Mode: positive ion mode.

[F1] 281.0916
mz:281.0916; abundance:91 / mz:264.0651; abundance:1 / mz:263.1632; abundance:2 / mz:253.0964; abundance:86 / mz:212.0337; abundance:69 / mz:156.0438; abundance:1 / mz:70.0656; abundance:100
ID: The ion is C16H13N2O3+. This ion alone may not settle the call. Estimated probability 0.94. Elutes at 7.1 min.
Peaks: m/z 281.0916 C16H13N2O3+ precursor | m/z 253.0964 C15H13N2O2+ (loss of CO)

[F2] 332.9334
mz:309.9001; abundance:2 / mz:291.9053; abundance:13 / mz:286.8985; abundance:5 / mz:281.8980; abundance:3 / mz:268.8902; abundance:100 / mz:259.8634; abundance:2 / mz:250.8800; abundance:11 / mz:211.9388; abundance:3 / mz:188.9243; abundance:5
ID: Likely inorganic or metal-containing ion. Estimated probability 0.80. Elutes at 1.2 min.

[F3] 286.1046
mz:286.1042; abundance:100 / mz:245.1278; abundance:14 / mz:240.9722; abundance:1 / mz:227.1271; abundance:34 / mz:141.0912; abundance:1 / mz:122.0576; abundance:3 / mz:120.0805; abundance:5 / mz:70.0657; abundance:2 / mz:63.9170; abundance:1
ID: The ion is C14H17NNaO4+. This ion alone may not settle the call. Elutes at 7.0 min.

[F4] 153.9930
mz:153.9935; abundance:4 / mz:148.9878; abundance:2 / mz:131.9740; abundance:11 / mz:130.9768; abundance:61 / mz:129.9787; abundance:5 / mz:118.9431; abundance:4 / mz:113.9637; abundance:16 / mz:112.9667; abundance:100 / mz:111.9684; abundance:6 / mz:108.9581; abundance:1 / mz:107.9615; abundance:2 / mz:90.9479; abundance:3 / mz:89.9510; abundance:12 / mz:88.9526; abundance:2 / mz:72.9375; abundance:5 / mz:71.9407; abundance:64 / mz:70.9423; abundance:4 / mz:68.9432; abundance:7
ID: Likely inorganic or metal-containing ion. Estimated probability 0.80. Elutes at 0.3 min.

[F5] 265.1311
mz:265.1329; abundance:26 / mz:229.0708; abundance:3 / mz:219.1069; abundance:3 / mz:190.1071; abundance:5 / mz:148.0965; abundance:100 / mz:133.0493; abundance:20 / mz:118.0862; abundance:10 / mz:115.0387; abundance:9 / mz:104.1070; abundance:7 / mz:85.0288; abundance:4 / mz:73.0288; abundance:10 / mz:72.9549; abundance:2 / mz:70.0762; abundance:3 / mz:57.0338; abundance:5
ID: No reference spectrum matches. Ranked ion formulas (unconfirmed): C10H22N2O4P+ 0.16. By mass alone: 148.0965 C6H14NO3+, 118.0862 C5H12NO2+, 115.0387 C5H7O3+, 104.1070 C5H14NO+, 73.0288 C3H5O2+, 57.0338 C3H5O+. Elutes at 0.9 min.

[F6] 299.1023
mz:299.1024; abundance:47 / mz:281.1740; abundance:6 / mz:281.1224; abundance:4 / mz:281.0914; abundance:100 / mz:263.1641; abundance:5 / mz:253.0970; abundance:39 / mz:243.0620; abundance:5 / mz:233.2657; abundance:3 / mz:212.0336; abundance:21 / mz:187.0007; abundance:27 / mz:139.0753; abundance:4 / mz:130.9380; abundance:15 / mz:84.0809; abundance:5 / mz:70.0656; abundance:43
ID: C16H15N2O4+; most likely C16H14N2O4 as [M+H]+. No structure assigned. Estimated probability 0.82. Elutes at 7.2 min.
Structure candidates for C16H14N2O4 [M+H]+, most likely first: amlexanox, CC(C)c1ccc2oc3nc(N)c(C(=O)O)cc3c(=O)c2c1: 33% | none of these: 67%
Peaks: m/z 299.1024 C16H15N2O4+ precursor | m/z 281.0914 C16H13N2O3+ (loss of H2O) | m/z 253.0970 C15H13N2O2+ (loss of CH2O2) | m/z 70.0656 C4H8N+

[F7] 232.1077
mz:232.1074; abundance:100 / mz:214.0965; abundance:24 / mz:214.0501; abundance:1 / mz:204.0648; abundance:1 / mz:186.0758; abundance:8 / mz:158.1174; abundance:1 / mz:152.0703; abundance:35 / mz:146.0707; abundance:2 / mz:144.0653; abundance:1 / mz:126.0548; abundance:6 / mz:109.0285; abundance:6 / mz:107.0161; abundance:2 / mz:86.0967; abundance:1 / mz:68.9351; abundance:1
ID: Ion formula probably C12H14N3O2+. Estimated probability 0.74. Elutes at 1.7 min.
Peaks: m/z 232.1074 C12H14N3O2+ precursor | m/z 214.0965 C12H12N3O+ (loss of H2O) | m/z 152.0703 C8H10NO2+ (loss of C4H4N2) | m/z 146.0707 C8H8N3+ (loss of C4H6O2) | m/z 126.0548 C6H8NO2+ | m/z 109.0285 C6H5O2+

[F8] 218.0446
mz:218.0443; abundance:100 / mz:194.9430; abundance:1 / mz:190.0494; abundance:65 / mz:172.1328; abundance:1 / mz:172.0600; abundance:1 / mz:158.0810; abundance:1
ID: C11H8NO4+; most likely C11H7NO4 as [M+H]+. No structure assigned. Estimated probability 0.70. Elutes at 1.8 min.
Peaks: m/z 218.0443 C11H8NO4+ precursor | m/z 190.0494 C10H8NO3+ (loss of CO)

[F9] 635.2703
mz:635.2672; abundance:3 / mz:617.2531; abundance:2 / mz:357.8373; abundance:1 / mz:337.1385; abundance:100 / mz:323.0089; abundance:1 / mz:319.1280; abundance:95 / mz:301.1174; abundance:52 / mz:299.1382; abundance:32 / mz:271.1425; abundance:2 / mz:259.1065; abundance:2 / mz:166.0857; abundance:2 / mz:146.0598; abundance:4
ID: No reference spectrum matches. Ranked ion formulas (unconfirmed): C33H39N4O9+ 0.10. Elutes at 7.1 min.

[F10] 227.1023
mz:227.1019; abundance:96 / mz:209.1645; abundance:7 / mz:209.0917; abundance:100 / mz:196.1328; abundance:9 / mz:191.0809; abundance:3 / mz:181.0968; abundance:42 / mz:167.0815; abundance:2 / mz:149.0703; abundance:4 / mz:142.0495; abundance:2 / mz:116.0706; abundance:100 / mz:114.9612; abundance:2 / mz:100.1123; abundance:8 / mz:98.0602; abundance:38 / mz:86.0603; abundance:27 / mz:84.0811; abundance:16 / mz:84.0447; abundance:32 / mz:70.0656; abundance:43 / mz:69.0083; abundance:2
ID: [M+H]+ of C10H14N2O4; a weak lead is PyroGlu-Pro, O=C1CCC(C(=O)N2CCCC2C(=O)O)N1 or something close to it. Class: Carboxylic acids and derivatives. Estimated probability 0.55. Elutes at 1.5 min.
Structure candidates, most likely first: PyroGlu-Pro, O=C1CCC(C(=O)N2CCCC2C(=O)O)N1 as [M+H]+: 55% | Glu-Pro, NC(CCC(=O)O)C(=O)N1CCCC1C(=O)O as [M+H-H2O]+: 6% | none of these: 39%
Peaks: m/z 227.1019 C10H15N2O4+ precursor | m/z 209.0917 C10H13N2O3+ (loss of H2O) | m/z 181.0968 C9H13N2O2+ (loss of CH2O2) | m/z 116.0706 C5H10NO2+ | m/z 98.0602 C5H8NO+ | m/z 86.0603 C4H8NO+ | m/z 84.0811 C5H10N+ | m/z 84.0447 C4H6NO+ | m/z 70.0656 C4H8N+

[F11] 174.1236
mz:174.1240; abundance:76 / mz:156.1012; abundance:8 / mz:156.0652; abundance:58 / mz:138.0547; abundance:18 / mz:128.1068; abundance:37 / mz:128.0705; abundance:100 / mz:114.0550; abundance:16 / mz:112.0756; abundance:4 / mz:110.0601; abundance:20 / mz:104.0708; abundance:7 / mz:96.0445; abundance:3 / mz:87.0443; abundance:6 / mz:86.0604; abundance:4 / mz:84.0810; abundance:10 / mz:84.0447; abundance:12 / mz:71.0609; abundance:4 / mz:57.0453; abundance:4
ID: C7H16N3O2+; most likely C7H15N3O2 as [M+H]+. No structure assigned. Estimated probability 0.81. Elutes at 1.1 min.
Structure candidates for C7H15N3O2 [M+H]+, most likely first: CN=C(NC)NCCCC(=O)O (in silico): 22% | none of these: 78%
Peaks: m/z 174.1240 C7H16N3O2+ precursor | m/z 128.0705 C6H10NO2+ (loss of CH6N2) | m/z 114.0550 C5H8NO2+ (loss of C2H8N2) | m/z 112.0756 C6H10NO+ (loss of CH6N2O) | m/z 110.0601 C6H8NO+ (loss of CH8N2O) | m/z 104.0708 C4H10NO2+ (loss of C3H6N2) | m/z 87.0443 C4H7O2+ (loss of C3H9N3) | m/z 84.0810 C5H10N+ (loss of C2H6N2O2) | m/z 84.0447 C4H6NO+ (loss of C3H10N2O) | m/z 71.0609 C3H7N2+ | m/z 57.0453 C2H5N2+

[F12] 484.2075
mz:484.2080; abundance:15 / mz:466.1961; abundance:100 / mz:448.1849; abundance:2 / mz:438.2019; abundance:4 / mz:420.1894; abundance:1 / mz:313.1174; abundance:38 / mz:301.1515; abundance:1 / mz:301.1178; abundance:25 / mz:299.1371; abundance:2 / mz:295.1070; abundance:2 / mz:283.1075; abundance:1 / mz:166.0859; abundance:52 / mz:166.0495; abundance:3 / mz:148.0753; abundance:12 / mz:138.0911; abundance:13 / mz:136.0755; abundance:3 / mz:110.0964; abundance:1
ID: C25H30N3O7+; most likely C25H29N3O7 as [M+H]+. No structure assigned. Estimated probability 0.77. Elutes at 6.7 min.
Peaks: m/z 484.2080 C25H30N3O7+ precursor | m/z 466.1961 C25H28N3O6+ (loss of H2O) | m/z 313.1174 C17H17N2O4+ | m/z 301.1178 C16H17N2O4+ | m/z 166.0859 C9H12NO2+ | m/z 148.0753 C9H10NO+ | m/z 138.0911 C8H12NO+

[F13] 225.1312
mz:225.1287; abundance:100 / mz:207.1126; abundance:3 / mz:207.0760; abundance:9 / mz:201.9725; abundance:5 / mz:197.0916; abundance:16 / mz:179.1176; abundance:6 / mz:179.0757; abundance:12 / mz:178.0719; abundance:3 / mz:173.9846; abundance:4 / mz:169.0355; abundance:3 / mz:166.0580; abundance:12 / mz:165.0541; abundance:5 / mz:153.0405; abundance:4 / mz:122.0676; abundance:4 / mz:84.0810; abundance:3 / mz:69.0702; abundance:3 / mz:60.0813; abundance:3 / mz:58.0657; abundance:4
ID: Ion formula probably C12H18NO3+. The selected precursor is its M+1 isotope peak. Elutes at 1.3 min.

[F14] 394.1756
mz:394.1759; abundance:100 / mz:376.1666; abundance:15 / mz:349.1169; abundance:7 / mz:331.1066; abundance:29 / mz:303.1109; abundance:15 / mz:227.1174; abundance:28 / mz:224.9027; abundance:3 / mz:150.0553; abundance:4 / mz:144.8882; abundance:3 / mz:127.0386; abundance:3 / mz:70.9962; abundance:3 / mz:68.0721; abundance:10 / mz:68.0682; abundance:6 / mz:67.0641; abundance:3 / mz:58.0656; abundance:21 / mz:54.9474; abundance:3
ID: Ion formula probably C22H24N3O4+. Estimated probability 0.77. Elutes at 6.3 min.
Peaks: m/z 394.1759 C22H24N3O4+ precursor | m/z 331.1066 C20H15N2O3+ (loss of C2H9NO) | m/z 227.1174 C14H15N2O+ | m/z 150.0553 C8H8NO2+ | m/z 127.0386 C6H7O3+ | m/z 58.0656 C3H8N+

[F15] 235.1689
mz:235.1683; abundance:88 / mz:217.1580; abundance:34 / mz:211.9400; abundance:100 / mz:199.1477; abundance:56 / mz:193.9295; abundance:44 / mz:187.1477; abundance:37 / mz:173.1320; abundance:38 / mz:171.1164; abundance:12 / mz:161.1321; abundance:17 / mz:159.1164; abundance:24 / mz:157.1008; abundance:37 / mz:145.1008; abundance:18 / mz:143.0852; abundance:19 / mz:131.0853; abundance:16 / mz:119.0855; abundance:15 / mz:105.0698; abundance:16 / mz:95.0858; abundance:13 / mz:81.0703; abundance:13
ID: The ion is C15H23O2+. Estimated probability 0.99. Elutes at 1.6 min.
Peaks: m/z 235.1683 C15H23O2+ precursor | m/z 217.1580 C15H21O+ (loss of H2O) | m/z 199.1477 C15H19+ (loss of 2 H2O) | m/z 187.1477 C14H19+ (loss of CH4O2) | m/z 173.1320 C13H17+ (loss of C2H6O2) | m/z 171.1164 C13H15+ (loss of C2H8O2) | m/z 161.1321 C12H17+ (loss of C3H6O2) | m/z 159.1164 C12H15+ (loss of C3H8O2) | m/z 157.1008 C12H13+ (loss of C3H10O2) | m/z 145.1008 C11H13+ (loss of C4H10O2) | m/z 131.0853 C10H11+ | m/z 119.0855 C9H11+ | m/z 105.0698 C8H9+ | m/z 95.0858 C7H11+ | m/z 81.0703 C6H9+

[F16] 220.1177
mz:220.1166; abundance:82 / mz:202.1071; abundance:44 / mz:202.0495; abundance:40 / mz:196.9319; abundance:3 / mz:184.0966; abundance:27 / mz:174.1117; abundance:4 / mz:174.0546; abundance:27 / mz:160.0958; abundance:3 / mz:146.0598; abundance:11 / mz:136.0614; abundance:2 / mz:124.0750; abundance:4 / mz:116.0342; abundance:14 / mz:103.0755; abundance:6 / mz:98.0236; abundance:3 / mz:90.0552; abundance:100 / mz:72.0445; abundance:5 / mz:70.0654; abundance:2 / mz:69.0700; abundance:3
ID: [M+H]+ of C9H17NO5; probably pantothenic acid, CC(C)(CO)C(O)C(=O)NCCC(=O)O or a near isomer. Estimated probability 0.76. Elutes at 1.6 min.
Structure candidates for C9H17NO5 [M+H]+, most likely first: pantothenic acid, CC(C)(CO)C(O)C(=O)NCCC(=O)O: 48% | 3-[(2,4-dihydroxy-4-methylpentanoyl)amino]propanoic acid, CC(C)(O)CC(O)C(=O)NCCC(=O)O: 4% | CC(C)(CO)C(O)C(=O)OCCC(N)=O: 3% | none of these: 45%
Peaks: m/z 220.1166 C9H18NO5+ precursor | m/z 202.1071 C9H16NO4+ (loss of H2O) | m/z 184.0966 C9H14NO3+ (loss of 2 H2O) | m/z 174.1117 C8H16NO3+ (loss of CH2O2) | m/z 116.0342 C4H6NO3+ | m/z 103.0755 C5H11O2+ | m/z 90.0552 C3H8NO2+ | m/z 72.0445 C3H6NO+

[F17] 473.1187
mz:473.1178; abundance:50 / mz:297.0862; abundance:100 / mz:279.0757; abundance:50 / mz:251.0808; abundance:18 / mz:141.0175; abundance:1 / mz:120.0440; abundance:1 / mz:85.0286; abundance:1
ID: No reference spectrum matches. Ranked ion formulas (unconfirmed): C22H21N2O10+ 0.40. Losses from the precursor: C6H8O6 to 297.0862. Elutes at 5.5 min.

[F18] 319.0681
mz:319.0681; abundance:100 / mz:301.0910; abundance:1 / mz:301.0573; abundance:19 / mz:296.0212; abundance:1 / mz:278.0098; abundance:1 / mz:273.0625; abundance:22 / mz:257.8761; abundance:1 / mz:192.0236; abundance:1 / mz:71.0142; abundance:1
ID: C16H12N2NaO4+; most likely C16H12N2O4 as [M+Na]+. No structure assigned. This ion alone may not settle the call. Estimated probability 0.83. Elutes at 7.0 min.
Peaks: m/z 319.0681 C16H12N2NaO4+ precursor | m/z 301.0573 C16H10N2NaO3+ (loss of H2O) | m/z 273.0625 C15H10N2NaO2+ (loss of CH2O2)

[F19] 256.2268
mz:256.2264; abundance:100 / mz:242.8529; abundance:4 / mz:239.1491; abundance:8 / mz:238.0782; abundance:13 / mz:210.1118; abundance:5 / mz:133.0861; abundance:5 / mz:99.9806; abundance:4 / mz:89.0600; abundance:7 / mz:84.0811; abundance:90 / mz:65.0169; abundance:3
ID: Ion formula probably C15H30NO2+. Estimated probability 0.86. Elutes at 6.4 min.
Peaks: m/z 256.2264 C15H30NO2+ precursor | m/z 84.0811 C5H10N+

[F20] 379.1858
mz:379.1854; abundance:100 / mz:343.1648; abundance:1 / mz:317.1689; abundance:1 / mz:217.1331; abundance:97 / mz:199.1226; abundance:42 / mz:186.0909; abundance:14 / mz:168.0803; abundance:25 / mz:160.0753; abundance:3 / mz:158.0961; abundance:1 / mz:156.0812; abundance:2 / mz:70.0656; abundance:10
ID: C19H27N2O6+; most likely C19H26N2O6 as [M+H]+. No structure assigned. Estimated probability 0.82. Elutes at 2.4 min.
Peaks: m/z 379.1854 C19H27N2O6+ precursor | m/z 217.1331 C13H17N2O+ | m/z 199.1226 C13H15N2+ | m/z 186.0909 C12H12NO+ | m/z 168.0803 C12H10N+ | m/z 70.0656 C4H8N+

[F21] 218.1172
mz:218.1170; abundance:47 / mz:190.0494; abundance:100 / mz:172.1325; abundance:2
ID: Ion formula probably C13H16NO2+. Elutes at 1.7 min.

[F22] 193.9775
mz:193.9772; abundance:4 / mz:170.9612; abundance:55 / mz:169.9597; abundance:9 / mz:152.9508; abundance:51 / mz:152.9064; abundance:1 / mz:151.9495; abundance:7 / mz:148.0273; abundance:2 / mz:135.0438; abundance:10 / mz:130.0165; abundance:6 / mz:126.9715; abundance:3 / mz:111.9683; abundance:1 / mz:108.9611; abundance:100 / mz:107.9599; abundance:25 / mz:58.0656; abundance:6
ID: Likely inorganic or metal-containing ion. Estimated probability 0.80. Elutes at 0.8 min.

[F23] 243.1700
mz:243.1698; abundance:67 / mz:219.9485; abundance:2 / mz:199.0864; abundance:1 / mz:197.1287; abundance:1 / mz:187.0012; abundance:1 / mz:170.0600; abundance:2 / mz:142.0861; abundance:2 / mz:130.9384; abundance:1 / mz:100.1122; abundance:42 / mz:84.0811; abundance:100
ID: C12H23N2O3+; most likely C12H22N2O3 as [M+H]+. No structure assigned. Class: Carboxylic acids and derivatives. Estimated probability 0.85. Elutes at 1.8 min.
Peaks: m/z 243.1698 C12H23N2O3+ precursor | m/z 100.1122 C6H14N+ | m/z 84.0811 C5H10N+

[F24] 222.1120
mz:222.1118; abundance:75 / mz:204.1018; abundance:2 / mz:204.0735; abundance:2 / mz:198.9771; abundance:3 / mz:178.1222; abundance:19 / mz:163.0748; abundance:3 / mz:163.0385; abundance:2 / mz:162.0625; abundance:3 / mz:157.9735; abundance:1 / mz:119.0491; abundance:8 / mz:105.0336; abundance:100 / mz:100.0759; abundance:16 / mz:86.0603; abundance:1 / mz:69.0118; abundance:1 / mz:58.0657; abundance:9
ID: Ion formula probably C12H16NO3+. The call may need more than this one scan. Estimated probability 0.84. Elutes at 7.1 min.
Peaks: m/z 222.1118 C12H16NO3+ precursor | m/z 178.1222 C11H16NO+ (loss of CO2) | m/z 119.0491 C8H7O+ | m/z 105.0336 C7H5O+ | m/z 100.0759 C5H10NO+ | m/z 58.0657 C3H8N+

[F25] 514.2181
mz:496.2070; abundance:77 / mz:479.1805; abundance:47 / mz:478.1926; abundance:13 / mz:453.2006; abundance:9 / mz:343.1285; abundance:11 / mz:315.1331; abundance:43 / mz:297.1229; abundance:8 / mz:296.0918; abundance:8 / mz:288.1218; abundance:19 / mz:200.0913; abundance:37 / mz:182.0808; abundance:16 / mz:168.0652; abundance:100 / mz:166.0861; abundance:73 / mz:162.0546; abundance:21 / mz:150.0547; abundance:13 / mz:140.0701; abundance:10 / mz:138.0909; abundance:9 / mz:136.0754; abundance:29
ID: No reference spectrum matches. Ranked ion formulas (unconfirmed): C26H32N3O8+ 0.53. The first would be C26H31N3O8 as [M+H]+. Assuming C26H32N3O8+: main product ions: 496.2070 C26H30N3O7+, 479.1805 C26H27N2O7+, 453.2006 C25H29N2O6+, 343.1285 C18H19N2O5+, 315.1331 C17H19N2O4+, 297.1229 C17H17N2O3+, 296.0918 C17H14NO4+, 288.1218 C16H18NO4+, 200.0913 C9H14NO4+, 182.0808 C9H12NO3+, 168.0652 C8H10NO3+, 166.0861 C9H12NO2+, 162.0546 C9H8NO2+, 150.0547 C8H8NO2+, 140.0701 C7H10NO2+, 138.0909 C8H12NO+, 136.0754 C8H10NO+. Losses from the precursor: H2O to 496.2070, H2O + NH3 to 479.1805. Elutes at 7.3 min.

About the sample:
Organism or sample type: Solanum caavurana
Mass spectrometer: Q Exactive Plus
Study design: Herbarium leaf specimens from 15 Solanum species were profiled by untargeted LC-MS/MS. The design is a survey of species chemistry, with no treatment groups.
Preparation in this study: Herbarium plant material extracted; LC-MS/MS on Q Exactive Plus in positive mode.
Material: herbarium plant specimen
Method: positive mode, Q Exactive Plus
Study: RFA Herbarium Solanum samples 2018
MassIVE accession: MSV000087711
